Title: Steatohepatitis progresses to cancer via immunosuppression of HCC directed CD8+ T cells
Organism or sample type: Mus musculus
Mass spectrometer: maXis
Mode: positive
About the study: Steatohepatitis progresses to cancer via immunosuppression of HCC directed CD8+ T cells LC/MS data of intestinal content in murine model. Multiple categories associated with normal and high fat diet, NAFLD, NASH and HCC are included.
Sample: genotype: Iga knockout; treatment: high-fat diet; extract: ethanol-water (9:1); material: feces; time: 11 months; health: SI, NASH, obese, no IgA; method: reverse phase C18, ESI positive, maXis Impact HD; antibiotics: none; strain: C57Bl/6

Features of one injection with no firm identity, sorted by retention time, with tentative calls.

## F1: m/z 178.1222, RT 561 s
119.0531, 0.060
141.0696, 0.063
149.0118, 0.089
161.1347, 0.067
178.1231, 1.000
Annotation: Ion formula probably C11H16NO+.

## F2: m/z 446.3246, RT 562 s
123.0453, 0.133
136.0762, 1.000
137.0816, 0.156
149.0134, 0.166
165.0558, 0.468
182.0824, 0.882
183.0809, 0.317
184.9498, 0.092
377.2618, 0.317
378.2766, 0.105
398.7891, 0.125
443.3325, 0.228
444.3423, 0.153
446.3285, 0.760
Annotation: Ion formula probably C27H44NO4+. (p = 0.74).
Peaks:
- 446.3285: precursor
- 378.2766: C23H38O4+•
- 183.0809: C13H11O+
- 182.0824: C9H12NO3+
- 165.0558: C9H9O3+
- 136.0762: C8H10NO+
- 123.0453: C7H7O2+

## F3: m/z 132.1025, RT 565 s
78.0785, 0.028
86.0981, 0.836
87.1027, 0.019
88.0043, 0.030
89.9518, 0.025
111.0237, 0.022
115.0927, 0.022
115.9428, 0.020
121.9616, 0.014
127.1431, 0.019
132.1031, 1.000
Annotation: Ion formula probably C6H14NO2+. This scan alone may not settle the call.

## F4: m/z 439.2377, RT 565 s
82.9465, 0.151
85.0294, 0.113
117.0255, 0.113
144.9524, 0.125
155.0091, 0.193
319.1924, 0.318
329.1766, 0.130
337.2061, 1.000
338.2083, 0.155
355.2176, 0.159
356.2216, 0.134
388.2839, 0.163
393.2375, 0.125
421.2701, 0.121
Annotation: Low-mass fragments fit 85.0294 C4H5O2+. No formula scored well. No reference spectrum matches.

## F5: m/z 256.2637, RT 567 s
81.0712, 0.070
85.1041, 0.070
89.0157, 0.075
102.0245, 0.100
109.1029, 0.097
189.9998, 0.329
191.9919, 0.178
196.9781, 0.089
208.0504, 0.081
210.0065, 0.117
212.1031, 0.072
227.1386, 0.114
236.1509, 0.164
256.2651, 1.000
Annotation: Ion formula probably C16H34NO+. Much of the strong signal is not assigned to this ion.

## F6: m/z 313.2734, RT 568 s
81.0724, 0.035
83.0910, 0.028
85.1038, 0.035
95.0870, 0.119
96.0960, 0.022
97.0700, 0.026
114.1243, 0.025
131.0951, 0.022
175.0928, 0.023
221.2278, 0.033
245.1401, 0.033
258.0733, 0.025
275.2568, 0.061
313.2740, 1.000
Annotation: Ion formula probably C19H37O3+. This scan alone may not settle the call.

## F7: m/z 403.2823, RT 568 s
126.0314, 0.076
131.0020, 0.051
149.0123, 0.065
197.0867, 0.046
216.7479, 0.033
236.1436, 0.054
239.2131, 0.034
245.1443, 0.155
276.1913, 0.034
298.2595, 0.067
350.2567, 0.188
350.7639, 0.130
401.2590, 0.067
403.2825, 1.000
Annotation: Ion formula probably C23H40NaO4+. Another ion of the same compound would help confirm this.

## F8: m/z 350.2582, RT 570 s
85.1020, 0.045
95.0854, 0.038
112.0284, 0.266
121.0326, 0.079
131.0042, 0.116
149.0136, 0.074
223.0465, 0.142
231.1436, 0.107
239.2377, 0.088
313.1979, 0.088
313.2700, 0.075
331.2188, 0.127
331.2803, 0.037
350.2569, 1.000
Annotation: Low-mass fragments fit 95.0854 C7H11+, 85.1020 C6H13+. No formula scored well. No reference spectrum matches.

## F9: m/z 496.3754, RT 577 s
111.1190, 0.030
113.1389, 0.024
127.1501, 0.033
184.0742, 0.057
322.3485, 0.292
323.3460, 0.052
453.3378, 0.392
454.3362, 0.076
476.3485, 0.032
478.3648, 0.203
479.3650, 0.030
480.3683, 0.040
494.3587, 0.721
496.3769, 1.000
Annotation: Ion formula probably C25H55NO6P+. This scan alone may not settle the call.

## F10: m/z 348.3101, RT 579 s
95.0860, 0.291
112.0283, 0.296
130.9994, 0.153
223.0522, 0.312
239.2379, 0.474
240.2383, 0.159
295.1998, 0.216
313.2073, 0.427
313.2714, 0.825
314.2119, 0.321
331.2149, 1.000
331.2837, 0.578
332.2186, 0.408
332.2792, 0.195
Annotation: The ion is C19H42NO4+. This scan alone may not settle the call. Much of the strong signal is not assigned to this ion.

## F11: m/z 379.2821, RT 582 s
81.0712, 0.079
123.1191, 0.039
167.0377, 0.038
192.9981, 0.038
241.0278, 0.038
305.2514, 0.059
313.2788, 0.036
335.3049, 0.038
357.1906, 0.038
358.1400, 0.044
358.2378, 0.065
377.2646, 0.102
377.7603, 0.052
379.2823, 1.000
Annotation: Ion formula probably C21H40NaO4+. This scan alone may not settle the call.

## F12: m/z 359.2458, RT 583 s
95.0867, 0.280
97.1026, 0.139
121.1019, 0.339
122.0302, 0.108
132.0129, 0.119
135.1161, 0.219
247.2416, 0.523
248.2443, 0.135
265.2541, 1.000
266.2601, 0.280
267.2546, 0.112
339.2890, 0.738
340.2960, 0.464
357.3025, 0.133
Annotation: Low-mass fragments fit 121.1019 C9H13+, 95.0867 C7H11+. No formula scored well. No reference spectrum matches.

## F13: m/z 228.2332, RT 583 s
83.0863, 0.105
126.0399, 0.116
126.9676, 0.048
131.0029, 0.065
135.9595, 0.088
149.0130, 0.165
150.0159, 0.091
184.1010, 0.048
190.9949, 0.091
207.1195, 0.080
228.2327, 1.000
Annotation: Ion formula probably C14H30NO+. This scan alone may not settle the call.

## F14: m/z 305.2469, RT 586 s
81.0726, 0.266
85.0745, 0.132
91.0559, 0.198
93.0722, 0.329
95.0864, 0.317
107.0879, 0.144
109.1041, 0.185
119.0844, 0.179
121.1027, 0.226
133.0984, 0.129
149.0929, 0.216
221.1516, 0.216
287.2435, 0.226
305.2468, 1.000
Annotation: Low-mass fragments fit 95.0864 C7H11+. No formula scored well. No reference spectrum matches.

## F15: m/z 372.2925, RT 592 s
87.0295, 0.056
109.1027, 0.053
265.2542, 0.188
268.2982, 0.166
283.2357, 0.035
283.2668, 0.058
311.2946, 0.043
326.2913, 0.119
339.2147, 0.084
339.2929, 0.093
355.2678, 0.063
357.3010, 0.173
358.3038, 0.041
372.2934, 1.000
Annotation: The ion is C21H42NO2S+. This scan alone may not settle the call.

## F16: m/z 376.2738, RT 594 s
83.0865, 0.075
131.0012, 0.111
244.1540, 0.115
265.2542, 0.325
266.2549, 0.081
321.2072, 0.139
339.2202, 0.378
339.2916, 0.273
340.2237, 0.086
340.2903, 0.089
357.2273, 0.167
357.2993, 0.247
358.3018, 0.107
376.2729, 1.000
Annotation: Low-mass fragments fit 83.0865 C6H11+. No formula scored well. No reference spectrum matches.

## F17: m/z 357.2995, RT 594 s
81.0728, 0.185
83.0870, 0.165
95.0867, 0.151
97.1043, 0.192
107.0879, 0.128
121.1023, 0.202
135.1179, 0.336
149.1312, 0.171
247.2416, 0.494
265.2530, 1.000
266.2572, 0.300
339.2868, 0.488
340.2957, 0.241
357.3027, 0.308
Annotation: The ion is C21H41O4+. This scan alone may not settle the call.

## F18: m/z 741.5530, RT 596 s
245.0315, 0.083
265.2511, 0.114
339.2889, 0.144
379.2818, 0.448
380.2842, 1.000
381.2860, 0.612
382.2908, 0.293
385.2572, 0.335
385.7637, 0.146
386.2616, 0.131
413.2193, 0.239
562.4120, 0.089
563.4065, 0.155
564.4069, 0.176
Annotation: Ion formula probably C41H78N2O7P+. Another ion of the same compound would help confirm this.

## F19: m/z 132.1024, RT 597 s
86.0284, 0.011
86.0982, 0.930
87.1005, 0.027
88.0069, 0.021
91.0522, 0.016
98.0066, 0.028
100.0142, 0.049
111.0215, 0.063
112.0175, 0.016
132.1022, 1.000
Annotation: The ion is C6H14NO2+. This scan alone may not settle the call.

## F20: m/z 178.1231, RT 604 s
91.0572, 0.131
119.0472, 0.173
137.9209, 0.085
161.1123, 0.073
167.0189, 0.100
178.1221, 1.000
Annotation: Ion formula probably C11H16NO+.

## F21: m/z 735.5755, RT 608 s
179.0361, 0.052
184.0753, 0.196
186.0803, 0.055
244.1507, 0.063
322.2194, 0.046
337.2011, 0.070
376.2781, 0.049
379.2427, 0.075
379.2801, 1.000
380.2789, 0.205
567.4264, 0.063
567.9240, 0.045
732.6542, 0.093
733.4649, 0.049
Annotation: Ion formula probably C42H80NaO8+. This scan alone may not settle the call.

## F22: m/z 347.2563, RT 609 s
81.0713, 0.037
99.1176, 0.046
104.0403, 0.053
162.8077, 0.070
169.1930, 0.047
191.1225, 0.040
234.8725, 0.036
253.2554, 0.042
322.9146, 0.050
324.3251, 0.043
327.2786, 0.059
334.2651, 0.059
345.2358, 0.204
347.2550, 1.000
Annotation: Ion formula probably C20H36NaO3+. This scan alone may not settle the call.

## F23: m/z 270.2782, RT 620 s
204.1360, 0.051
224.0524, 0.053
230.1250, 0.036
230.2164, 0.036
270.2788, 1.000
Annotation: Ion formula probably C17H36NO+. This scan alone may not settle the call.

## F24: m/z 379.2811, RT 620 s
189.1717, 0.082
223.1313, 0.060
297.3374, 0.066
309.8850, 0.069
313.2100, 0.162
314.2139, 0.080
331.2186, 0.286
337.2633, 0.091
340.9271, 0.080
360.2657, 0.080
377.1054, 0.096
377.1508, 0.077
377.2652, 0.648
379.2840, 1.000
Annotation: Ion formula probably C21H40NaO4+. This scan alone may not settle the call.

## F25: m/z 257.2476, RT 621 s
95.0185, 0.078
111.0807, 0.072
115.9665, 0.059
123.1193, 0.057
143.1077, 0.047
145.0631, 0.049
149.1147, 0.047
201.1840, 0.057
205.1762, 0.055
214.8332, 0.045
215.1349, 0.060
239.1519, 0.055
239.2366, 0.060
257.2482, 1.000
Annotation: The ion is C16H33O2+. This scan alone may not settle the call.

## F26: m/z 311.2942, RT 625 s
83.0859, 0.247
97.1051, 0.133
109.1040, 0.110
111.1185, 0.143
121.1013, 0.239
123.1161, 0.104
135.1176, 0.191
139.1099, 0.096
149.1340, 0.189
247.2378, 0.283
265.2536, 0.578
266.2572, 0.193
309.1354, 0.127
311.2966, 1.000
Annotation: Probably FA 18:1 ethyl ester, C20H38O2, as [M+H]+.

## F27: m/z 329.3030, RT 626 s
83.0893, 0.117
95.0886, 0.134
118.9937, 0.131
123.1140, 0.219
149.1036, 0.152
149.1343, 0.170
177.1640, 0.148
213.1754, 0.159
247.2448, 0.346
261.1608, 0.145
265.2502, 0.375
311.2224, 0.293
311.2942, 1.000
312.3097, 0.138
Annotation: The ion is C20H41O3+. This scan alone may not settle the call. Much of the strong signal is not assigned to this ion.

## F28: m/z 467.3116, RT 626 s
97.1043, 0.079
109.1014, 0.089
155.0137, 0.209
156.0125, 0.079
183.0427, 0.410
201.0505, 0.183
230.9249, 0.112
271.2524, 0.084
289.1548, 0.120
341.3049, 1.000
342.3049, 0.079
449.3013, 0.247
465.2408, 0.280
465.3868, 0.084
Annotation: Likely formula C23H47O7P ([M+H]+, ion C23H48O7P+). This scan alone may not settle the call. (p = 0.78).
Ranked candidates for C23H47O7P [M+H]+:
- CCCCCCCCCCCCCCCCCC(=O)OCC(O)COP(=O)(O)OCC (in silico) (11%)
- CCCCCCCCCCCCCCCCCC(=O)OCC(O)COP(=O)(OC)OC (in silico) (4%)
- something else (85%)
Peaks:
- 341.3049: C21H41O3+ (loss of C2H7O4P)
- 183.0427: C5H12O5P+
- 109.1014: C8H13+

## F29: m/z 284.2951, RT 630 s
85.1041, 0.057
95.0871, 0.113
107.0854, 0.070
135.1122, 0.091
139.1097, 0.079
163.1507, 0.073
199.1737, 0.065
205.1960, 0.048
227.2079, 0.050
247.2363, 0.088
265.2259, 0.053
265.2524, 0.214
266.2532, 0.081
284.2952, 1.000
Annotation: Ion formula probably C18H38NO+.
